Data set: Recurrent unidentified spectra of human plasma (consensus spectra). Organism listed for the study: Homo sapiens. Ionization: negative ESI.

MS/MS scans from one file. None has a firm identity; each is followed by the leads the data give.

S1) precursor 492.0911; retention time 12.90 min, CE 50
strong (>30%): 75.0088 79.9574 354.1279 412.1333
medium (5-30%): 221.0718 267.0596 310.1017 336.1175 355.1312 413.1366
Neutral losses: SO3 to 412.1333. Fragments with one fitting formula: 75.0088 C2H3O3-.

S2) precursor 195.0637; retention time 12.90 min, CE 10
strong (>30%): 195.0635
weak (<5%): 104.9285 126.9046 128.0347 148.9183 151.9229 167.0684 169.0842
Neutral losses: CO to 167.0684. Fragments with one fitting formula: 128.0347 C5H6NO3-.

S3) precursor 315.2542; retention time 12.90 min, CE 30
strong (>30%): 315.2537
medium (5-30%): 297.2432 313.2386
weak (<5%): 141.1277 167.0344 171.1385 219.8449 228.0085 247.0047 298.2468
[M-H]- of C18H36O4; probably 9,10-Dihydroxystearic acid, CCCCCCCCC(O)C(O)CCCCCCCC(=O)O or a near isomer.
